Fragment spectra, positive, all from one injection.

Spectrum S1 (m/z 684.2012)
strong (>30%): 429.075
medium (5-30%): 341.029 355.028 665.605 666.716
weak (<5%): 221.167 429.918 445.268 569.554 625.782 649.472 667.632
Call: Reads as siloxane background ion. A better scan would help confirm this. Observed at 78.7 min.

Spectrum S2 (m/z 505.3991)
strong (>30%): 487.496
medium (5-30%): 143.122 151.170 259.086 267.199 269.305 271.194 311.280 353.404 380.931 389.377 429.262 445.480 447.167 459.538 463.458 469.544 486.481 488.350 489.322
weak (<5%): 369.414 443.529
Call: Tentative composition C30H53N2O4+. A better scan would help confirm this. Some main peaks are unassigned, so the spectrum may be mixed. Observed at 79.0 min.

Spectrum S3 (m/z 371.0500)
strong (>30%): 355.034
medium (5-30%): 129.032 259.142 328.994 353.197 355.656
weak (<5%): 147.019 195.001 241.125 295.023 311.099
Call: Ranked ion formulas (unconfirmed): C17H11N2O8+, score 0.12. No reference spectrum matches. Observed at 78.9 min.

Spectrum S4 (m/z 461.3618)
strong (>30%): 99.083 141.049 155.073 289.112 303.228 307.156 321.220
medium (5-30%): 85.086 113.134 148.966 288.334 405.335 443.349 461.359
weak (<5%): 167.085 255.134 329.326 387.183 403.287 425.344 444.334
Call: Composition C29H49O4+; not identified further. A better scan would help confirm this. Some main peaks are unassigned, so the spectrum may be mixed. Observed at 79.0 min.

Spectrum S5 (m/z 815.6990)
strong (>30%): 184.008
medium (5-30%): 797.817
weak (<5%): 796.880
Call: Tentative composition C47H96N2O6P+. A better scan would help confirm this. Observed at 78.2 min.

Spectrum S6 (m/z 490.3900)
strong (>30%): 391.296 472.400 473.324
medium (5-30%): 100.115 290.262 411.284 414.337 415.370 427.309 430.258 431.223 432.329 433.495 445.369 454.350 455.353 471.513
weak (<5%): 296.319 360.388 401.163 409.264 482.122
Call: Tentative composition C30H52NO4+. A better scan would help confirm this. Observed at 77.6 min.

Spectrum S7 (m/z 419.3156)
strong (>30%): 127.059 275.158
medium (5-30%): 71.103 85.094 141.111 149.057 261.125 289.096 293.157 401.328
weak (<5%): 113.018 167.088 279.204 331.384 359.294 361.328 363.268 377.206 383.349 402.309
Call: Tentative composition C26H43O4+. Some main peaks are unassigned, so the spectrum may be mixed. Observed at 78.3 min.

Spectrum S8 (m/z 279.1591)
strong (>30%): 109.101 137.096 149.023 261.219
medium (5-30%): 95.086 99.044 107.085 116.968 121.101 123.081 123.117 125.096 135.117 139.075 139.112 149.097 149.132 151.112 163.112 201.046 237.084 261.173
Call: C16H23O4+; most likely C16H22O4 as [M+H]+. No structure assigned. Likely class: Benzene and substituted derivatives. Observed at 77.6 min.
Assigned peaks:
  163.112 = C11H15O+
  151.112 = C10H15O+
  149.132 = C11H17+
  149.097 = C10H13O+
  149.023 = C8H5O3+
  139.112 = C9H15O+
  139.075 = C8H11O2+
  137.096 = C9H13O+
  135.117 = C10H15+
  125.096 = C8H13O+
  123.117 = C9H15+
  123.081 = C8H11O+
  121.101 = C9H13+
  109.101 = C8H13+
  107.085 = C8H11+
  99.044 = C5H7O2+
  95.086 = C7H11+
Chance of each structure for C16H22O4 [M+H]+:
  0.20 Dibutyl phthalate, CCCCOC(=O)c1ccccc1C(=O)OCCCC
  0.06 Diisobutyl phthalate, CC(C)COC(=O)c1ccccc1C(=O)OCC(C)C
  0.74 something else

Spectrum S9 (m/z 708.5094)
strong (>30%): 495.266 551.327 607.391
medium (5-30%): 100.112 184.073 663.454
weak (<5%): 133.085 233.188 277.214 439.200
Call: Losses from the precursor: C2H7N to 663.454. Fragments with one fitting formula: 100.112 C6H14N+. Ranked ion formulas (unconfirmed): C46H66N3O3+, score 0.09. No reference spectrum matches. Observed at 77.7 min.

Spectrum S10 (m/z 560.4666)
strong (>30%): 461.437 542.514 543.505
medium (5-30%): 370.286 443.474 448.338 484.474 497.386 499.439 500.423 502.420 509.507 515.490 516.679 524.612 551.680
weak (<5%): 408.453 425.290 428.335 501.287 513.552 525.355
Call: Tentative composition C35H62NO4+. A better scan would help confirm this. Observed at 78.5 min.

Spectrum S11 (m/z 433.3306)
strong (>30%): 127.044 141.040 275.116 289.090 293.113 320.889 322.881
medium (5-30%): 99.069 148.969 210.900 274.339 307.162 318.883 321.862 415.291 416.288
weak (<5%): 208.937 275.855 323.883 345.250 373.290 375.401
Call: Tentative composition C27H45O4+. A better scan would help confirm this. Some main peaks are unassigned, so the spectrum may be mixed. Observed at 79.0 min.

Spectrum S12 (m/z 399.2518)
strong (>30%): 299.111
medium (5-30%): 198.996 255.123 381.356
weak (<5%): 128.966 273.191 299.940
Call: Composition C18H40O7P+; not identified further. A better scan would help confirm this. Some main peaks are unassigned, so the spectrum may be mixed. Observed at 78.9 min.

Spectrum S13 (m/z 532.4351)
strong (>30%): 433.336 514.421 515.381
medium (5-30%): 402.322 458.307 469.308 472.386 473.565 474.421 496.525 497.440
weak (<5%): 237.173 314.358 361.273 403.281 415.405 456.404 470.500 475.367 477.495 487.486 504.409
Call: Tentative composition C33H58NO4+. Observed at 78.7 min.

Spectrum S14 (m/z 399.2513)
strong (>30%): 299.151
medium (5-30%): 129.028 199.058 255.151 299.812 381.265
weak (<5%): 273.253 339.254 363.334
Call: Composition C18H40O7P+; not identified further. A better scan would help confirm this. Some main peaks are unassigned, so the spectrum may be mixed. Observed at 77.8 min.

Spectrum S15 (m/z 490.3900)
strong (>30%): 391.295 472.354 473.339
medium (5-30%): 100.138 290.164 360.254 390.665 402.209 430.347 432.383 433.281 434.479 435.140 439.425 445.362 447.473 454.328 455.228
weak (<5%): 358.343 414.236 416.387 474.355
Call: Tentative composition C30H52NO4+. A better scan would help confirm this. Observed at 78.8 min.

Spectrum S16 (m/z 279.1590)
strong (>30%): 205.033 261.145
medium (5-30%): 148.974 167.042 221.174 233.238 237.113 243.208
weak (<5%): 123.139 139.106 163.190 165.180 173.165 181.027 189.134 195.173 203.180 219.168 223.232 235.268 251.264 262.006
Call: Composition C16H23O4+; not identified further. A better scan would help confirm this. Some main peaks are unassigned, so the spectrum may be mixed. Observed at 78.8 min.

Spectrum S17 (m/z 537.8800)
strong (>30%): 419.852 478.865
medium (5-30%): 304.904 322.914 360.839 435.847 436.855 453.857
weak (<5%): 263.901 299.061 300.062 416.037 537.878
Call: Reads as inorganic or metal-containing ion. Observed at 78.1 min.

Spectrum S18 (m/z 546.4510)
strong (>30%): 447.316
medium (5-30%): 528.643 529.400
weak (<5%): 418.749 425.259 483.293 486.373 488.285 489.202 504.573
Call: Tentative composition C34H60NO4+. A better scan would help confirm this. Some main peaks are unassigned, so the spectrum may be mixed. Observed at 78.2 min.

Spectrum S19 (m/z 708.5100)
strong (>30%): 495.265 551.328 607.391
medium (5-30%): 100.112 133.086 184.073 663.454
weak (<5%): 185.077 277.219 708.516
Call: Losses from the precursor: C2H7N to 663.454. Fragments with one fitting formula: 133.086 C6H13O3+, 100.112 C6H14N+. No confident formula. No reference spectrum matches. Observed at 78.8 min.

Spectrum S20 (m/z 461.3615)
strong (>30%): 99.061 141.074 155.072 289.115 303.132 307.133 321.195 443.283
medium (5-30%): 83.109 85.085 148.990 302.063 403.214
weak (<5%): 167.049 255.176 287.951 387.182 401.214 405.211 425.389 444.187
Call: Composition C29H49O4+; not identified further. A better scan would help confirm this. Some main peaks are unassigned, so the spectrum may be mixed. Observed at 77.9 min.

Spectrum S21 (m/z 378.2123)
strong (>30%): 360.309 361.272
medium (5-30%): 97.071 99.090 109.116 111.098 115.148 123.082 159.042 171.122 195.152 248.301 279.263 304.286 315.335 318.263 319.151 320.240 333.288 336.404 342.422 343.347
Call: Fragments with one fitting formula: 115.148 C8H19+. No confident formula. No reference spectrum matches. Observed at 78.8 min.

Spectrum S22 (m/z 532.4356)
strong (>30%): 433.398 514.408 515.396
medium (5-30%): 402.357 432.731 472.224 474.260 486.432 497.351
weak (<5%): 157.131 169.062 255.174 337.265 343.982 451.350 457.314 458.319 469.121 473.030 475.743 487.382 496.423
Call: Tentative composition C33H58NO4+. Observed at 77.6 min.

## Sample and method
Organism: Mus musculus
Acquired on: LTQ Orbitrap Velos
Method: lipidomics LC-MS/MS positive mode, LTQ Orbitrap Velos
Time: 1 days
Material: lung
Project: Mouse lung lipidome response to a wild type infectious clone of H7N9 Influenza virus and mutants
Tags: omics, lipidomics, H7N9
